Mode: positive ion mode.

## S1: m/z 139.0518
strong (>30%): 139.0515 [C6H7N2O2+ (precursor)]
medium (5-30%): 121.0393 [C6H5N2O+] 123.0573
weak (<5%): 81.0458 [C4H5N2+] 93.0446 [C5H5N2+] 93.0634 94.0273 95.0579 98.9740 99.0523 103.1191 110.0587 116.9848 121.0655 122.0391 129.1006
ID: Tentatively Urocanic acid, O=C(O)C=Cc1cnc[nH]1 (C6H6N2O2, [M+H]+). This scan alone may not settle the call. Confidence 0.65. RT = 0.3 min.
Chance of each structure for C6H6N2O2 [M+H]+: Urocanic acid, O=C(O)C=Cc1cnc[nH]1, p=0.65 | 2-(1H-pyrimidin-6-ylidene)acetic acid, O=C(O)C=C1C=CN=CN1, p=0.04 | something else, p=0.31

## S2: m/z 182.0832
strong (>30%): 136.0769 [C8H10NO+] 165.0563 [C9H9O3+] 182.0830 [C9H12NO3+ (precursor)]
medium (5-30%): 119.0504 [C8H7O+] 123.0458 [C7H7O2+] 137.0810 147.0463 [C9H7O2+] 159.9682
weak (<5%): 124.0509 141.9633 166.0602
ID: C9H12NO3+; most likely C9H11NO3 as [M+H]+. No structure assigned. Confidence 0.88. RT = 0.4 min.
Chance of each structure for C9H11NO3 [M+H]+: Tyrosine, NC(Cc1ccc(O)cc1)C(=O)O, p=0.15 | o-Tyrosine, NC(Cc1ccccc1O)C(=O)O, p=0.04 | something else, p=0.81

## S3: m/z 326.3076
strong (>30%): 263.2399 [C18H31O+] 265.2541 [C18H33O+] 309.2806 [C20H37O2+] 311.2975
medium (5-30%): 81.0697 [C6H9+] 83.0832 93.0701 [C7H9+] 95.0859 [C7H11+] 97.1011 [C7H13+] 109.1025 [C8H13+] 111.1166 [C8H15+] 119.0866 [C9H11+] 121.1024 [C9H13+] 123.1171 [C9H15+] 125.0968 [C8H13O+] 125.1342 [C9H17+] 133.1010 [C10H13+] 135.1170 [C10H15+] 147.1183 [C11H15+] 149.1329 [C11H17+] 151.1498 [C11H19+] 153.1313 175.1495 [C13H19+] 179.1804 [C13H23+] 181.1622 182.0876 213.1865 [C13H25O2+] 227.2078 245.2291 [C18H29+] 246.2340 247.2432 [C18H31+] 264.2454 285.2744 307.2656 310.2851 312.2999
ID: Composition C20H40NO2+; not identified further. Confidence 0.95. RT = 0.4 min

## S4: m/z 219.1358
strong (>30%): 86.0964 [C5H12N+] 201.1261 [C9H17N2O3+] 219.1343 [C9H19N2O4+ (precursor)]
medium (5-30%): 84.0823 [C5H10N+] 116.0153 118.0867 [C5H12NO2+] 120.0660 [C4H10NO3+] 130.0538 157.0768 159.0678 [C7H11O4+] 173.1261 175.0916 177.0117 182.0841 201.0530
weak (<5%): 84.0439 [C4H6NO+] 84.9604 85.0291 [C4H5O2+] 96.0476 101.1094 [C5H13N2+] 117.0576 125.9857 129.1024 [C6H13N2O+] 133.0457 133.0621 [C4H9N2O3+] 143.9993 147.1200 153.0054 169.0230 172.1115 173.0909 195.0165 203.0794 203.1063 [C8H15N2O4+] 209.0063 214.0758
ID: C9H19N2O4+; most likely C9H18N2O4 as [M+H]+. No structure assigned. This scan alone may not settle the call. Confidence 0.74. RT = 0.4 min

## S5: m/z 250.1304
strong (>30%): 126.0576 [C6H8NO2+] 132.1029 [C6H14NO2+] 136.0621 [C4H10NO4+] 138.0566 [C7H8NO2+] 186.0773 [C8H12NO4+] 204.0864 [C8H14NO5+]
medium (5-30%): 86.0929 96.0463 [C5H6NO+] 99.9746 102.0432 111.0472 114.0937 [C6H12NO+] 116.0505 [C8H6N+] 116.0741 120.0646 [C4H10NO3+] 127.0424 132.0635 135.0358 144.0651 [C6H10NO3+] 151.0651 159.1172 160.1034 163.0402 168.0663 [C8H10NO3+] 176.0653 188.0777 193.0037 196.1532 199.1821 205.0910 210.0330 214.1107 [C10H16NO4+] 215.0643 231.0111 231.0838 235.1279
ID: C10H20NO6+; most likely C10H19NO6 as [M+H]+. No structure assigned. This scan alone may not settle the call. Confidence 0.71. RT = 0.4 min.
Chance of each structure for C10H19NO6 [M+H]+: CCOC1OC(CO)C(O)C(O)C1NC(C)=O, p=0.27 | COC1OC(CO)C(O)C(OC)C1NC(C)=O, p=0.06 | something else, p=0.67

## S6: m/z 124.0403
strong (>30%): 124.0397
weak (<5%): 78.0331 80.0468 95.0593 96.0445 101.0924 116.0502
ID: Tentatively nicotinic acid, O=C(O)c1cccnc1 (C6H5NO2, [M+H]+). RT = 0.4 min

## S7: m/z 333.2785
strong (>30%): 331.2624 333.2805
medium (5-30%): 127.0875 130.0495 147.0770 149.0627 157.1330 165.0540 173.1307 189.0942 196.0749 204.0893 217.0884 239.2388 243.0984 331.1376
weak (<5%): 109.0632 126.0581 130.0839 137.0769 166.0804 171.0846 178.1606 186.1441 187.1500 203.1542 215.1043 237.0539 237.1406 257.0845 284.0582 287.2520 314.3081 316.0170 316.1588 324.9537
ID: Ion formula probably C22H37O2+. This scan alone may not settle the call. RT = 0.4 min

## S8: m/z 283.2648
strong (>30%): 152.0583 237.2214 [C16H29O+] 257.2517 [C16H33O2+]
medium (5-30%): 80.0187 84.0802 95.0863 [C7H11+] 96.0889 97.1072 99.0792 [C6H11O+] 120.0818 121.1005 [C9H13+] 125.0947 134.0326 135.1169 [C10H15+] 149.1346 [C11H17+] 151.1557 153.0426 153.1367 153.1667 [C11H21+] 163.1472 165.0604 171.1325 173.1515 173.9398 182.0136 182.0755 188.0768 196.2223 205.1233 205.1852 219.2133 [C16H27+] 220.2137 226.0841 231.0600 251.1182 275.2625
ID: Ion formula probably C18H35O2+. Confidence 0.58. RT = 0.4 min

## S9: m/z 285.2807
strong (>30%): 152.0576 257.2492 [C16H33O2+] 285.2816 [C18H37O2+ (precursor)]
medium (5-30%): 83.0847 [C6H11+] 111.0437 111.1198 116.0726 149.1351 [C11H17+] 153.0470 167.0822 169.0968 219.2161 220.2147 227.2020 [C14H27O2+] 237.2236 [C16H29O+] 238.2286 258.2409 275.2563
weak (<5%): 86.1054 93.0691 [C7H9+] 103.0745 [C5H11O2+] 125.1334 [C9H17+] 127.0406 136.1691 139.1084 156.0382 156.0716 158.1205 158.9966 176.0060 182.9908 187.1733 217.1291 227.1017 235.0069 249.0702
ID: Tentatively ethyl hexadecanoate, CCCCCCCCCCCCCCCC(=O)OCC or a related isomer (C18H36O2, [M+H]+). Confidence 0.56. RT = 0.5 min.
Chance of each structure for C18H36O2 [M+H]+: ethyl hexadecanoate, CCCCCCCCCCCCCCCC(=O)OCC, p=0.22 | something else, p=0.78

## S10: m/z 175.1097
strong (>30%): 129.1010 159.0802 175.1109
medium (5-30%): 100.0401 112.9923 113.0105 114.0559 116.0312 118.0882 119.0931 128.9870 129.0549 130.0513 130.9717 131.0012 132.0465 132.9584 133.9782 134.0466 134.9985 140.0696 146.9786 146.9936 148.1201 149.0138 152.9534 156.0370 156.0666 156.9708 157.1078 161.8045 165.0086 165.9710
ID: Ion formula probably C7H15N2O3+. This scan alone may not settle the call. RT = 0.5 min

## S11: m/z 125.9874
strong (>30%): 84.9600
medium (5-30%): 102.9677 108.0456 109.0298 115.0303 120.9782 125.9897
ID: Likely inorganic or metal-containing ion. Confidence 0.80. RT = 0.6 min

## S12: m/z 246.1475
strong (>30%): 84.0446 [C4H6NO+] 84.0793 86.0989 [C5H12N+] 113.0355 [C4H5N2O2+] 129.1023 [C6H13N2O+] 133.0605 [C4H9N2O3+] 183.1148 [C9H15N2O2+] 203.1727 228.1290 229.1203 [C10H17N2O4+] 230.1205 246.1476 [C10H20N3O4+ (precursor)]
medium (5-30%): 100.9918 103.0523 [C3H7N2O2+] 104.0521 114.0286 114.0566 [C5H8NO2+] 118.0883 [C5H12NO2+] 130.0878 [C6H12NO2+] 138.0574 [C7H8NO2+] 144.0676 [C6H10NO3+] 144.1022 [C7H14NO2+] 158.9799 172.1014 173.1040 173.1189 [C9H17O3+] 175.1420 184.1170 189.1364 195.0156 198.0753 200.1357 201.0193 201.0864 [C8H13N2O4+] 211.1069 [C10H15N2O3+] 229.1549
ID: C10H20N3O4+; most likely C10H19N3O4 as [M+H]+. No structure assigned. This scan alone may not settle the call. Confidence 0.73. RT = 0.6 min

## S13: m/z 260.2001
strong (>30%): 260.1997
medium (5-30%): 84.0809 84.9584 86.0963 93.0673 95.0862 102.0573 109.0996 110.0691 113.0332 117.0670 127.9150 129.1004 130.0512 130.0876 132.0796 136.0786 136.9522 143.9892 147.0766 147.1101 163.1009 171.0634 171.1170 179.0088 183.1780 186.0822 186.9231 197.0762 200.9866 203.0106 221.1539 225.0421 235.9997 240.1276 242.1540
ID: Ion formula probably C12H26N3O3+. This scan alone may not settle the call. RT = 0.6 min

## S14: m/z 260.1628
strong (>30%): 86.0979 [C5H12N+] 147.0772 [C5H11N2O3+] 147.1129 [C6H15N2O2+] 260.1639 [C11H22N3O4+ (precursor)]
medium (5-30%): 81.0692 [C6H9+] 84.0440 [C4H6NO+] 84.0809 [C5H10N+] 87.0426 98.9773 101.0713 [C4H9N2O+] 117.0655 [C4H9N2O2+] 129.0709 [C10H9+] 129.1039 [C6H13N2O+] 130.0499 [C5H8NO3+] 131.0888 131.1239 133.1047 143.1216 153.1308 156.0308 163.0297 171.1203 176.9882 189.0751 190.9493 195.0196 201.1486 216.1458 223.0496 238.9846 242.1261 242.1523 [C11H20N3O3+] 243.1371 [C11H19N2O4+] 243.1817 245.2352 258.0819
ID: Ion formula probably C11H22N3O4+. This scan alone may not settle the call. Confidence 0.78. RT = 0.7 min.
Chance of each structure for C11H21N3O4 [M+H]+: leucyl-glutamine, CC(C)CC(N)C(=O)NC(CCC(N)=O)C(=O)O, p=0.10 | 5-amino-4-[[(2S)-2-aminohexanoyl]amino]-5-oxopentanoic acid, CCCCC(N)C(=O)NC(CCC(=O)O)C(N)=O, p=0.03 | something else, p=0.87

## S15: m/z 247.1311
strong (>30%): 84.0815 [C5H10N+] 86.0949 183.1140 [C9H15N2O2+] 229.1198 [C10H17N2O4+]
medium (5-30%): 84.0455 [C4H6NO+] 101.0713 [C4H9N2O+] 101.1070 [C5H13N2+] 110.9772 114.9547 115.0376 118.0898 119.0810 [C4H11N2O2+] 120.0670 [C4H10NO3+] 129.1052 131.0051 138.0536 143.1195 [C7H15N2O+] 144.1009 144.9785 154.0919 155.0721 [C8H11O3+] 157.0998 [C7H13N2O2+] 158.0719 171.1234 173.0221 177.0142 182.1020 [C6H16NO5+] 186.0787 [C8H12NO4+] 199.0711 [C8H11N2O4+] 204.0891 [C8H14NO5+] 211.1155 214.1468 228.1340 229.1578 230.0707 230.1232
ID: C10H19N2O5+; most likely C10H18N2O5 as [M+H]+. No structure assigned. This scan alone may not settle the call. Confidence 0.75. RT = 0.7 min.
Chance of each structure for C10H18N2O5 [M+H]+: 2-amino-5-[[(1S)-1-carboxybutyl]amino]-5-oxopentanoic acid, CCCC(NC(=O)CCC(N)C(=O)O)C(=O)O, p=0.24 | gamma-glutamylvaline, CC(C)C(NC(=O)CCC(N)C(=O)O)C(=O)O, p=0.21 | something else, p=0.55

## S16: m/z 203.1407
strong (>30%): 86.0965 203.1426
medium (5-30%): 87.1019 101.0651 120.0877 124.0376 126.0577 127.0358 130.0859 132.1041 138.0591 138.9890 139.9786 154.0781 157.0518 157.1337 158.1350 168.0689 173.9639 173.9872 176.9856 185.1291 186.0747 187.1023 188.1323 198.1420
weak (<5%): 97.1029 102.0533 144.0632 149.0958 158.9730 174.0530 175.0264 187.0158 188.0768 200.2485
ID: Ion formula probably C9H19N2O3+. RT = 0.8 min

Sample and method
Organism or sample type: Mus musculus
Instrument: maXis
Preparation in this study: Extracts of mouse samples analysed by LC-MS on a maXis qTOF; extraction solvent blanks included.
Model: MUP-uPA
Genotype: Cd8a knockout
Data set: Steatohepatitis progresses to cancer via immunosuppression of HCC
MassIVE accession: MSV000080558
